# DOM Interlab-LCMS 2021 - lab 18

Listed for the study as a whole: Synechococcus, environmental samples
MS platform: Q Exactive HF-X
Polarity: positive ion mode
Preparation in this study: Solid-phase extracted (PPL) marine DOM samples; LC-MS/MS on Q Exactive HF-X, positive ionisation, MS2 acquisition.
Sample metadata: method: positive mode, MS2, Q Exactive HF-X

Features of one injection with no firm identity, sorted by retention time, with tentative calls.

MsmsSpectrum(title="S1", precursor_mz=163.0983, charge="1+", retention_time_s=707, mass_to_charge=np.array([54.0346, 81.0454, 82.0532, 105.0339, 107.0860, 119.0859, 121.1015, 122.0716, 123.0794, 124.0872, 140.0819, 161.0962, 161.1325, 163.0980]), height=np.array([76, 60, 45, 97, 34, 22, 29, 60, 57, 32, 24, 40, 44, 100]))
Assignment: Ion formula C8H11N4+; adduct and structure open. Estimated probability 1.00.
Assigned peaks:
- 54.0346: C3H4N+
- 81.0454: C4H5N2+
- 122.0716: C6H8N3+
- 123.0794: C6H9N3+•
- 124.0872: C6H10N3+
- 163.0980: C8H11N4+ precursor

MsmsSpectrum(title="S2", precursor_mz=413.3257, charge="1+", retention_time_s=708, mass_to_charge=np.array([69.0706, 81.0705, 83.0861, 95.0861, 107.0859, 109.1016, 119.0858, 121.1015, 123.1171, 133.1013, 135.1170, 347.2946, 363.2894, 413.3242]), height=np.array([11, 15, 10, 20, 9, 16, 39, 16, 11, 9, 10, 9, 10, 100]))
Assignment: Tentatively 2-[2-[2-(2-tetradecoxyethoxy)ethoxy]ethoxy]ethanol, CCCCCCCCCCCCCCOCCOCCOCCOCCO or a related isomer (C22H46O5, [M+Na]+). Class: Organooxygen compounds. This ion alone may not settle the call. Estimated probability 0.58.
Assigned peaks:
- 69.0706: C5H9+
- 81.0705: C6H9+
- 83.0861: C6H11+
- 95.0861: C7H11+
- 107.0859: C8H11+
- 109.1016: C8H13+
- 119.0858: C9H11+
- 121.1015: C9H13+
- 123.1171: C9H15+
- 133.1013: C10H13+
- 135.1170: C10H15+
- 413.3242: C22H46NaO5+ precursor

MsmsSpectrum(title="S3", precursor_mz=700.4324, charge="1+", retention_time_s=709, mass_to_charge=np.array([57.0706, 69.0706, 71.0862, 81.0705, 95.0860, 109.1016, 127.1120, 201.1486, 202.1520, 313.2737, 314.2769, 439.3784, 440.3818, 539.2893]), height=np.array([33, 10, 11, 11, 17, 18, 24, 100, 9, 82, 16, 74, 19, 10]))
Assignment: Ion C33H66NO12S+, likely [M+NH4]+ of C33H62O12S; structure open. Estimated probability 0.99.
Assigned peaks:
- 57.0706: C4H9+
- 69.0706: C5H9+
- 71.0862: C5H11+
- 81.0705: C6H9+
- 95.0860: C7H11+
- 109.1016: C8H13+
- 127.1120: C8H15O+
- 201.1486: C11H21O3+
- 313.2737: C19H37O3+
- 439.3784: C27H51O4+
- 539.2893: C25H47O10S+

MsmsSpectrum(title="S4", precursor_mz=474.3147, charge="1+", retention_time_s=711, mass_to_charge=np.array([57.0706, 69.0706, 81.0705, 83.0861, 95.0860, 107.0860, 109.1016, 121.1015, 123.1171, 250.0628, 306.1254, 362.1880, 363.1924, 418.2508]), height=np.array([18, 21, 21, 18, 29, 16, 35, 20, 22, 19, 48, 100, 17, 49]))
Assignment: Mass differences fit C4H8 to 418.2508. Small ions: 123.1171 C9H15+, 121.1015 C9H13+, 109.1016 C8H13+, 107.0860 C8H11+, 95.0860 C7H11+, 83.0861 C6H11+, 81.0705 C6H9+, 69.0706 C5H9+, 57.0706 C4H9+. Ranked ion formulas (unconfirmed): C28H45NO3P+ 0.12. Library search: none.

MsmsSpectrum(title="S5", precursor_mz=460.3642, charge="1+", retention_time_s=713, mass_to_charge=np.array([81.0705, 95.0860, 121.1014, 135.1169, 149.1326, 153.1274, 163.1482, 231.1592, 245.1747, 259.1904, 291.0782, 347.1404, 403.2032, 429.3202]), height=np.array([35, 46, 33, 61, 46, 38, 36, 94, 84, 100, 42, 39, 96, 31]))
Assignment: Ion C25H50NO6+, likely [M+NH4]+ of C25H46O6; structure open. Estimated probability 0.88.
Assigned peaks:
- 81.0705: C6H9+
- 95.0860: C7H11+
- 121.1014: C9H13+
- 135.1169: C10H15+
- 149.1326: C11H17+
- 153.1274: C10H17O+
- 163.1482: C12H19+
- 231.1592: C12H23O4+
- 245.1747: C13H25O4+
- 259.1904: C14H27O4+
- 429.3202: C24H45O6+

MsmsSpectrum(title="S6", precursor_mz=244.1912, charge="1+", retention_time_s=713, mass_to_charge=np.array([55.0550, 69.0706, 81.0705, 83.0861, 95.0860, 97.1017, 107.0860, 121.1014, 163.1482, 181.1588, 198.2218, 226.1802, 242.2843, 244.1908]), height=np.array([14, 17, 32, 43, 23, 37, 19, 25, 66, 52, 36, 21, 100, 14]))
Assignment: Ion formula C13H26NO3+; adduct and structure open. Estimated probability 1.00.
Assigned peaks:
- 55.0550: C4H7+
- 69.0706: C5H9+
- 81.0705: C6H9+
- 83.0861: C6H11+
- 95.0860: C7H11+
- 97.1017: C7H13+
- 107.0860: C8H11+
- 121.1014: C9H13+
- 163.1482: C12H19+
- 181.1588: C12H21O+
- 226.1802: C13H24NO2+
- 244.1908: C13H26NO3+ precursor

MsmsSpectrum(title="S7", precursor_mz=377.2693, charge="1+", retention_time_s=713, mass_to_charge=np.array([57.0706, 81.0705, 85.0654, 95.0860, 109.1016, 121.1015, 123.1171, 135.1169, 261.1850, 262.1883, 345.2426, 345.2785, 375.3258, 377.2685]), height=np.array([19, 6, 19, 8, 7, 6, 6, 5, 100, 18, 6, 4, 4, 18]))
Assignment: Ion C23H37O4+, likely [M+H]+ of C23H36O4; structure open. Estimated probability 0.83.
Assigned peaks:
- 57.0706: C4H9+
- 81.0705: C6H9+
- 85.0654: C5H9O+
- 95.0860: C7H11+
- 109.1016: C8H13+
- 121.1015: C9H13+
- 123.1171: C9H15+
- 135.1169: C10H15+
- 261.1850: C17H25O2+
- 345.2426: C22H33O3+
- 377.2685: C23H37O4+ precursor

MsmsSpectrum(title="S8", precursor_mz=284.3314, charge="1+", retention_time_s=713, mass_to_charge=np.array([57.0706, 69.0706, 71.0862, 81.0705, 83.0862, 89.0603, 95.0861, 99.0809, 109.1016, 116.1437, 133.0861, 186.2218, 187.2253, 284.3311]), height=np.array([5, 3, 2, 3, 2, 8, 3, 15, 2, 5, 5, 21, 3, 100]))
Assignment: Ion formula probably C19H42N+. This scan alone may not settle the call.

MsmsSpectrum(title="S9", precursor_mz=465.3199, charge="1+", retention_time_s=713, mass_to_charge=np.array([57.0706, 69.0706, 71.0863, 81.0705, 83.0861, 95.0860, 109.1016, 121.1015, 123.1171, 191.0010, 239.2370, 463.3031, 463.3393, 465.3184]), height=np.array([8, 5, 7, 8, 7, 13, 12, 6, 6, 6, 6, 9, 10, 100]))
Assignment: Small ions: 123.1171 C9H15+, 121.1015 C9H13+, 109.1016 C8H13+, 95.0860 C7H11+, 83.0861 C6H11+, 81.0705 C6H9+, 71.0863 C5H11+, 69.0706 C5H9+, 57.0706 C4H9+. Formula: undetermined. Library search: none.

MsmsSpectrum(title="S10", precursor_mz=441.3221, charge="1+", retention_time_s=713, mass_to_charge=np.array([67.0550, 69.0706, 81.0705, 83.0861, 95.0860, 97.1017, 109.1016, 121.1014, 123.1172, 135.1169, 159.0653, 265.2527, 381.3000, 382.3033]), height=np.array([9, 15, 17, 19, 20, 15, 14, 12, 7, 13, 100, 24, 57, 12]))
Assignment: Ion C25H45O6+, likely [M+H]+ of C25H44O6; structure open. Class: Glycerolipids. Estimated probability 0.98.
Assigned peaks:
- 67.0550: C5H7+
- 69.0706: C5H9+
- 81.0705: C6H9+
- 83.0861: C6H11+
- 95.0860: C7H11+
- 97.1017: C7H13+
- 109.1016: C8H13+
- 121.1014: C9H13+
- 123.1172: C9H15+
- 135.1169: C10H15+
- 159.0653: C7H11O4+
- 265.2527: C18H33O+
- 381.3000: C23H41O4+

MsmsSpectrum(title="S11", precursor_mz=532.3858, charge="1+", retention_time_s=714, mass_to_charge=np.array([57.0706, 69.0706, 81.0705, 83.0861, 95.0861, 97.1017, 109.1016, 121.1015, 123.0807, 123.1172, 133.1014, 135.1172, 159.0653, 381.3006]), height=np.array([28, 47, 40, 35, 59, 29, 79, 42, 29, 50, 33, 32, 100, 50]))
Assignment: Ion formula probably C28H54NO8+.
Assigned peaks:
- 57.0706: C4H9+
- 69.0706: C5H9+
- 81.0705: C6H9+
- 83.0861: C6H11+
- 95.0861: C7H11+
- 97.1017: C7H13+
- 109.1016: C8H13+
- 121.1015: C9H13+
- 123.0807: C8H11O+
- 123.1172: C9H15+
- 133.1014: C10H13+
- 135.1172: C10H15+
- 159.0653: C7H11O4+
- 381.3006: C23H41O4+

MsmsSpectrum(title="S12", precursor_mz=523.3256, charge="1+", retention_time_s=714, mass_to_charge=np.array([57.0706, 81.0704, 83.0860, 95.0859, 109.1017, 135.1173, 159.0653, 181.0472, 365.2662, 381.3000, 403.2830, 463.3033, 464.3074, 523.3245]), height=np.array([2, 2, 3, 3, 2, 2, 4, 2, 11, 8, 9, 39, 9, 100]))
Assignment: Tentatively 2,3-diacetyloxypropyl 12-acetyloxyoctadecanoate, CCCCCCC(CCCCCCCCCCC(=O)OCC(COC(C)=O)OC(C)=O)OC(C)=O or a related isomer (C27H48O8, [M+Na]+). Estimated probability 0.51.
Structure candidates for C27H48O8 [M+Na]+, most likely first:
- 2,3-diacetyloxypropyl 12-acetyloxyoctadecanoate, CCCCCCC(CCCCCCCCCCC(=O)OCC(COC(C)=O)OC(C)=O)OC(C)=O (0.37)
- 1,3-diacetyloxypropan-2-yl 12-acetyloxyoctadecanoate, CCCCCCC(CCCCCCCCCCC(=O)OC(COC(C)=O)COC(C)=O)OC(C)=O (0.07)
- CCCCCCCC(CCCCCCCCCC(=O)OCC(COC(C)=O)OC(C)=O)OC(C)=O (0.06)
- 2,3-diacetyloxypropyl 3-acetyloxyoctadecanoate, CCCCCCCCCCCCCCCC(CC(=O)OCC(COC(C)=O)OC(C)=O)OC(C)=O (0.03)
- none of these (0.47)
Assigned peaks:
- 57.0706: C4H9+
- 81.0704: C6H9+
- 83.0860: C6H11+
- 95.0859: C7H11+
- 109.1017: C8H13+
- 135.1173: C10H15+
- 159.0653: C7H11O4+
- 181.0472: C7H10NaO4+
- 365.2662: C20H38NaO4+
- 403.2830: C23H40NaO4+
- 463.3033: C25H44NaO6+
- 523.3245: C27H48NaO8+ precursor

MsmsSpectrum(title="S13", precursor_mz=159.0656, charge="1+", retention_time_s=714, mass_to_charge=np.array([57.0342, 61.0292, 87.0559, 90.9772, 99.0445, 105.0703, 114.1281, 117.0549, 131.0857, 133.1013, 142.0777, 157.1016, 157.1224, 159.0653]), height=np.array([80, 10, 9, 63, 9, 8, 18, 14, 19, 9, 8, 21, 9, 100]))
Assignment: Ion C7H11O4+, likely [M+H]+ of C7H10O4; structure open.

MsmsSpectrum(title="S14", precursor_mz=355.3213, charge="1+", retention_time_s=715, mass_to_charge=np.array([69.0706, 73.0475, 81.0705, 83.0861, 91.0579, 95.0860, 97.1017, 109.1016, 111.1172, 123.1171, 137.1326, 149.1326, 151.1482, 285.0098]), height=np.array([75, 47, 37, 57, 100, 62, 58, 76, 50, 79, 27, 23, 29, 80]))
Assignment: Ion C22H43O3+, likely [M+H]+ of C22H42O3; structure open. Estimated probability 0.95.
Assigned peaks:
- 69.0706: C5H9+
- 81.0705: C6H9+
- 83.0861: C6H11+
- 95.0860: C7H11+
- 97.1017: C7H13+
- 109.1016: C8H13+
- 111.1172: C8H15+
- 123.1171: C9H15+
- 137.1326: C10H17+
- 149.1326: C11H17+
- 151.1482: C11H19+

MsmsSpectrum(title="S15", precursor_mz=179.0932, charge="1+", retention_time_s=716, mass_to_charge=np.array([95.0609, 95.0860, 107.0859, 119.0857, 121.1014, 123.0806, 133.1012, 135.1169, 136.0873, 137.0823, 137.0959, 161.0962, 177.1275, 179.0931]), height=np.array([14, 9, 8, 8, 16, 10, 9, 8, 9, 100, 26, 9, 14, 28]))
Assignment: Ion formula probably C8H11N4O+. Estimated probability 0.86.
Assigned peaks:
- 95.0609: C5H7N2+
- 136.0873: C7H10N3+
- 137.0823: C6H9N4+
- 137.0959: C7H11N3+•
- 179.0931: C8H11N4O+ precursor
